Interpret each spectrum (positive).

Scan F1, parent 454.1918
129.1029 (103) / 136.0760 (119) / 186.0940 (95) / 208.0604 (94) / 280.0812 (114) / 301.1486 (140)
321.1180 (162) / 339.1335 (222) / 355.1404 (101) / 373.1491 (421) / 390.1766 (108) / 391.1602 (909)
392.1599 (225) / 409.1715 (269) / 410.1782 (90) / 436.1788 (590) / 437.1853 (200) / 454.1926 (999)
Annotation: Precursor loses H2O to 436.1788, CH3NO to 409.1715, CH2O2 + H2O to 390.1766. Fragments with one fitting formula: 129.1029 C6H13N2O+. Eluted at 0.7 min.

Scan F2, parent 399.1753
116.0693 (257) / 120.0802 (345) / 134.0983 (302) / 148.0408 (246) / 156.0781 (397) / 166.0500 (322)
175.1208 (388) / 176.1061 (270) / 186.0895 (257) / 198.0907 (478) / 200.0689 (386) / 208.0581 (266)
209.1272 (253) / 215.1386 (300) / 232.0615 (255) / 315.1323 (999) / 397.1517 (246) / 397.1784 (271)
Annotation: Tentative composition C16H28N2NaO8+. Another ion of the same compound would help confirm this. Eluted at 0.7 min.
Assigned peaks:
116.0693 C5H10NO2+
120.0802 C8H10N+
156.0781 C9H11NNa+
166.0500 C8H8NO3+
175.1208 C9H16N2Na+
176.1061 C11H14NO+
198.0907 C13H12NO+

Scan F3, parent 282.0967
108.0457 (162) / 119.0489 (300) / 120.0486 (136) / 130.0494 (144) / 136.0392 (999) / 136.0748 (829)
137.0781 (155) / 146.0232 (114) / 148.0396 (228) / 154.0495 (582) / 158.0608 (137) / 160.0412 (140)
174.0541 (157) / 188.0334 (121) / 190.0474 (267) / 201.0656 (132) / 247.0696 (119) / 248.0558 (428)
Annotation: Likely formula C13H15NO6 ([M+H]+, ion C13H16NO6+). Eluted at 0.7 min.
Assigned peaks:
119.0489 C8H7O+
130.0494 C5H8NO3+
136.0392 C7H6NO2+
136.0748 C8H10NO+
148.0396 C8H6NO2+
154.0495 C7H8NO3+
158.0608 C10H8NO+
174.0541 C10H8NO2+
188.0334 C10H6NO3+ (C3H10O3 lost)
248.0558 C12H10NO5+ (CH6O lost)

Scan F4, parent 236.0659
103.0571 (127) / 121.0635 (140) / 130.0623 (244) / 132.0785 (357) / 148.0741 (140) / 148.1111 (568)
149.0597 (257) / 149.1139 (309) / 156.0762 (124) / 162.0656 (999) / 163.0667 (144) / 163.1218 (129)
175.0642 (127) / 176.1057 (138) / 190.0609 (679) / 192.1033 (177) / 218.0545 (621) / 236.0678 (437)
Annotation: Tentative composition C10H10N3O4+. Eluted at 0.9 min.

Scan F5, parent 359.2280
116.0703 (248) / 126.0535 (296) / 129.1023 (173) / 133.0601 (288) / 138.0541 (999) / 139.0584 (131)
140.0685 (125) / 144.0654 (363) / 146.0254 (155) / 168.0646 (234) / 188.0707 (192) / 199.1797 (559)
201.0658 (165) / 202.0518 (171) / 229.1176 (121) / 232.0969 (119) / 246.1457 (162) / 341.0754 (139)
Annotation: Tentative composition C16H31N4O5+. The call may need more than this one scan. Eluted at 0.9 min.
Assigned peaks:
116.0703 C5H10NO2+
129.1023 C6H13N2O+
133.0601 C4H9N2O3+
138.0541 C7H8NO2+
144.0654 C6H10NO3+
168.0646 C8H10NO3+
188.0707 C11H10NO2+
199.1797 C11H23N2O+
229.1176 C10H17N2O4+
Structure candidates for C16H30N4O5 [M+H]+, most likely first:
10% CC(=O)NCCCCC(NC(C)=O)C(=O)NCCCCC(N)C(=O)O (in silico)
4% CC(=O)NCCCCC(NC(C)=O)C(=O)NC(CCCCN)C(=O)O (in silico)
86% other

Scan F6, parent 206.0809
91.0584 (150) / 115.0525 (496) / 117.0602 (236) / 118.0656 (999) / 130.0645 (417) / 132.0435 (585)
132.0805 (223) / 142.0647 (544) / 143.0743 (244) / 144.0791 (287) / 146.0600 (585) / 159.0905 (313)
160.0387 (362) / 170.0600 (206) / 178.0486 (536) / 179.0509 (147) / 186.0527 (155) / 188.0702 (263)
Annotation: [M+H]+ of C11H11NO3; best candidate, uncertain: Indolelactic acid, O=C(O)C(O)Cc1c[nH]c2ccccc12. Eluted at 1.4 min.
Assigned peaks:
115.0525 C9H7+ (C2H5NO3 lost)
118.0656 C8H8N+ (C3H4O3 lost)
130.0645 C9H8N+ (C2H4O3 lost)
132.0435 C8H6NO+ (C3H6O2 lost)
132.0805 C9H10N+ (C2H2O3 lost)
142.0647 C10H8N+ (CH2O2 + H2O lost)
144.0791 C10H10N+ (CH2O3 lost)
146.0600 C9H8NO+ (C2H4O2 lost)
160.0387 C9H6NO2+ (C2H6O lost)
170.0600 C11H8NO+ (2 H2O lost)
178.0486 C9H8NO3+ (C2H4 lost)
188.0702 C11H10NO2+ (H2O lost)
Structure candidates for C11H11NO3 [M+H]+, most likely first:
56% Indolelactic acid, O=C(O)C(O)Cc1c[nH]c2ccccc12
44% other

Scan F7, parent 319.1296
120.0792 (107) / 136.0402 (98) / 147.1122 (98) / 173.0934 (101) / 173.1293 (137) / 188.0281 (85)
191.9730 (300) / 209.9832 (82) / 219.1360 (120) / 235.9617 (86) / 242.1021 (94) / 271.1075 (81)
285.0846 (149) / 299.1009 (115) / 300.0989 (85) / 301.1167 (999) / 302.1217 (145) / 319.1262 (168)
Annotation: Precursor loses H2O to 301.1167. Eluted at 1.5 min.

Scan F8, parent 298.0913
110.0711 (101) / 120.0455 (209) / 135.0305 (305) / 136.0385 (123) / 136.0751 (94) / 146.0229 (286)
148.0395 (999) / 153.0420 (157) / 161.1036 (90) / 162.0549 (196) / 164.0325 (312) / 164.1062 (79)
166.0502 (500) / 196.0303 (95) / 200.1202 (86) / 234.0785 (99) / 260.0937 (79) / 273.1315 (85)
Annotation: Tentative composition C13H16NO7+. Eluted at 1.6 min.
Assigned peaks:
136.0385 C7H6NO2+
136.0751 C8H10NO+
148.0395 C8H6NO2+
162.0549 C9H8NO2+
164.0325 C8H6NO3+
164.1062 C10H14NO+
166.0502 C8H8NO3+

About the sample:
The study covers: Homo sapiens, Rattus norvegicus
MS platform: maXis
Preparation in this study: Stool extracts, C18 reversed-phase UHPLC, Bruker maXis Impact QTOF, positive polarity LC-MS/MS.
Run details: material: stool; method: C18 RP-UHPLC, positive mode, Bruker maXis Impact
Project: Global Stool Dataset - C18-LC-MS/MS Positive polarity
